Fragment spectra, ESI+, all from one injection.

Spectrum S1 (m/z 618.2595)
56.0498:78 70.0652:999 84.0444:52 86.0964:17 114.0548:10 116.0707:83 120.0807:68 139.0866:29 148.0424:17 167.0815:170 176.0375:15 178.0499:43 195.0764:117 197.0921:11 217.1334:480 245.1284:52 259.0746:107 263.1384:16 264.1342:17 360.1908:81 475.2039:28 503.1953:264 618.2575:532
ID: C29H40N5O8S+; most likely C29H39N5O8S as [M+H]+. No structure assigned. Confidence 0.73. tR 256 s.
Assigned peaks: m/z 618.2575 C29H40N5O8S+ (precursor) | m/z 503.1953 C24H31N4O6S+ | m/z 245.1284 C14H17N2O2+ | m/z 217.1334 C13H17N2O+ | m/z 195.0764 C9H11N2O3+ | m/z 178.0499 C9H8NO3+ | m/z 167.0815 C8H11N2O2+ | m/z 120.0807 C8H10N+ | m/z 116.0707 C5H10NO2+ | m/z 84.0444 C4H6NO+ | m/z 70.0652 C4H8N+ | m/z 56.0498 C3H6N+

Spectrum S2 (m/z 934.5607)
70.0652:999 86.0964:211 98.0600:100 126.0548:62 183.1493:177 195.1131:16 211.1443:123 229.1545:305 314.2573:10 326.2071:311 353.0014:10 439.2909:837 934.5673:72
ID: By mass alone: 126.0548 C6H8NO2+, 98.0600 C5H8NO+, 86.0964 C5H12N+, 70.0652 C4H8N+. Possible markers: 86.0964 (leucine or isoleucine immonium), 70.0652 (proline immonium). Formula: undetermined. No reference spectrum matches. tR 256 s.

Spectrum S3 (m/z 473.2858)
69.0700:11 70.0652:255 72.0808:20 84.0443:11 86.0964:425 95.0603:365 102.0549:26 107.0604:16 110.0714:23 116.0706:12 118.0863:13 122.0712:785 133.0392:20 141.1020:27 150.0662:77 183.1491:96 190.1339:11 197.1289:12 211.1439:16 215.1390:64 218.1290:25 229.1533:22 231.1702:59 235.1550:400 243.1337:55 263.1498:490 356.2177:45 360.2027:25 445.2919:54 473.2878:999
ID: By mass alone: 122.0712 C6H8N3+, 95.0603 C5H7N2+, 86.0964 C5H12N+, 70.0652 C4H8N+. Possible markers: 86.0964 (leucine or isoleucine immonium), 70.0652 (proline immonium). Formula: undetermined. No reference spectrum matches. tR 257 s.

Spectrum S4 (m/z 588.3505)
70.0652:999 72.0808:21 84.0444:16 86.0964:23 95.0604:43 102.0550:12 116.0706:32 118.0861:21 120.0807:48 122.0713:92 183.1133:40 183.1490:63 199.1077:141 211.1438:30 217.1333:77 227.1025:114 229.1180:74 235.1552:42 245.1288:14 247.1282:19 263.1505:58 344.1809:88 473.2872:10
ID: C29H46N7O6+; most likely C29H45N7O6 as [M+H]+. No structure assigned. Confidence 0.75. tR 258 s.
Assigned peaks: m/z 344.1809 C15H26N3O6+ | m/z 263.1505 C13H19N4O2+ | m/z 235.1552 C12H19N4O+ | m/z 229.1180 C10H17N2O4+ | m/z 227.1025 C10H15N2O4+ | m/z 217.1333 C13H17N2O+ | m/z 199.1077 C9H15N2O3+ | m/z 183.1490 C10H19N2O+ | m/z 122.0713 C6H8N3+ | m/z 120.0807 C8H10N+ | m/z 95.0604 C5H7N2+ | m/z 70.0652 C4H8N+

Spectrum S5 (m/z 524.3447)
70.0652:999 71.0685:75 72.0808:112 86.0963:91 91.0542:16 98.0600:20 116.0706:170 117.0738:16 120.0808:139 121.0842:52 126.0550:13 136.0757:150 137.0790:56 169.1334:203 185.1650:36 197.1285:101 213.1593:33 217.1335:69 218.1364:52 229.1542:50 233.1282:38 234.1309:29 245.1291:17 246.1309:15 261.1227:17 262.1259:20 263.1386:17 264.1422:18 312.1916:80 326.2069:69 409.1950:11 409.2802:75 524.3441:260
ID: [M+H]+ of C26H45N5O6; a weak lead is CC(C)CC(NC(=O)C(N)C(C)C)C(=O)N1CCCC1C(=O)NC(C(=O)N1CCCC1C(=O)O)C(C)C or something close to it. Class: Polypeptides. Confidence 0.51. tR 259 s.
Assigned peaks: m/z 524.3441 C26H46N5O6+ (precursor) | m/z 409.2802 C21H37N4O4+ | m/z 326.2069 C16H28N3O4+ | m/z 312.1916 C15H26N3O4+ | m/z 229.1542 C11H21N2O3+ | m/z 217.1335 C13H17N2O+ | m/z 197.1285 C10H17N2O2+ | m/z 169.1334 C9H17N2O+ | m/z 136.0757 C8H10NO+ | m/z 120.0808 C8H10N+ | m/z 116.0706 C5H10NO2+ | m/z 86.0963 C5H12N+ | m/z 72.0808 C4H10N+ | m/z 70.0652 C4H8N+
Ranked candidates for C26H45N5O6 [M+H]+: CC(C)CC(NC(=O)C(N)C(C)C)C(=O)N1CCCC1C(=O)NC(C(=O)N1CCCC1C(=O)O)C(C)C, p=0.16 | none of these, p=0.84

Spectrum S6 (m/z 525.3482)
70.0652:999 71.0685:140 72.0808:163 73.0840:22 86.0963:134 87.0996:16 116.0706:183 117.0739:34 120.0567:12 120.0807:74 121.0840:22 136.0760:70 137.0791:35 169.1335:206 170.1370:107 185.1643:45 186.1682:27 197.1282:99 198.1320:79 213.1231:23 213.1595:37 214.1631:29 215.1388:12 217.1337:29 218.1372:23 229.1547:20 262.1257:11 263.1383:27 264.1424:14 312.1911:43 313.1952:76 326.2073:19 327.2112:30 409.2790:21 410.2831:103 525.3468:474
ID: [M+H]+ of C26H45N5O6; a weak lead is CC(C)CC(NC(=O)C(N)C(C)C)C(=O)N1CCCC1C(=O)NC(C(=O)N1CCCC1C(=O)O)C(C)C or something close to it. Class: Polypeptides. What was isolated is the M+1 isotope of that ion. Confidence 0.51. tR 260 s.

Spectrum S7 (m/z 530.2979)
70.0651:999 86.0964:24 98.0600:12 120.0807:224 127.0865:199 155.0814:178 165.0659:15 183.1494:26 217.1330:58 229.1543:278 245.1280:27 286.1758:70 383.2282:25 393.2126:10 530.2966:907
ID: [M+H]+ of C27H39N5O6; a weak lead is CCC(C)C(NC(=O)C1CCCN1C(=O)CNC(=O)C1CCCN1C(=O)C(N)Cc1ccccc1)C(=O)O or something close to it. Confidence 0.53. tR 261 s.
Assigned peaks: m/z 530.2966 C27H40N5O6+ (precursor) | m/z 286.1758 C13H24N3O4+ | m/z 229.1543 C11H21N2O3+ | m/z 217.1330 C13H17N2O+ | m/z 155.0814 C7H11N2O2+ | m/z 127.0865 C6H11N2O+ | m/z 120.0807 C8H10N+ | m/z 70.0651 C4H8N+
Ranked candidates for C27H39N5O6 [M+H]+: CCC(C)C(NC(=O)C1CCCN1C(=O)CNC(=O)C1CCCN1C(=O)C(N)Cc1ccccc1)C(=O)O, p=0.40 | CC(C)CC(NC(=O)C1CCCN1C(=O)CNC(=O)C1CCCN1C(=O)C(N)Cc1ccccc1)C(=O)O (in silico), p=0.04 | none of these, p=0.56

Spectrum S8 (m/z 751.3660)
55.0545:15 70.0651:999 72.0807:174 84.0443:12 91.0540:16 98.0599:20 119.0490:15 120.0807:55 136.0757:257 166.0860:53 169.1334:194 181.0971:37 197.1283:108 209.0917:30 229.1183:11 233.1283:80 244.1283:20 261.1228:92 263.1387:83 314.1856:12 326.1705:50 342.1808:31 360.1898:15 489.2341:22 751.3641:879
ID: [M+H]+ of C38H50N6O10; a weak lead is CC(C)C(NC(=O)C1CCCN1C(=O)C(N)Cc1ccc(O)cc1)C(=O)NC(CCC(=O)O)C(=O)N1CCCC1C(=O)NC(Cc1ccccc1)C(=O)O or something close to it. Class: Carboxylic acids and derivatives. Confidence 0.63. tR 262 s.
Assigned peaks: m/z 751.3641 C38H51N6O10+ (precursor) | m/z 326.1705 C15H24N3O5+ | m/z 263.1387 C14H19N2O3+ | m/z 261.1228 C14H17N2O3+ | m/z 233.1283 C13H17N2O2+ | m/z 197.1283 C10H17N2O2+ | m/z 169.1334 C9H17N2O+ | m/z 166.0860 C9H12NO2+ | m/z 136.0757 C8H10NO+ | m/z 120.0807 C8H10N+ | m/z 72.0807 C4H10N+ | m/z 70.0651 C4H8N+
Ranked candidates for C38H50N6O10 [M+H]+: CC(C)C(NC(=O)C1CCCN1C(=O)C(N)Cc1ccc(O)cc1)C(=O)NC(CCC(=O)O)C(=O)N1CCCC1C(=O)NC(Cc1ccccc1)C(=O)O, p=0.63 | none of these, p=0.37

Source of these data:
Species: Pseudomonas aeruginosa
MS platform: Q Exactive
Extract: ethyl acetate then methanol
Medium: Lysogeny Broth (LB)
Strain: isolate VVP3
Health: cystic fibrosis clinical isolate
Material: culture
Data set: P aeruginosa specialized metabolome
Accession: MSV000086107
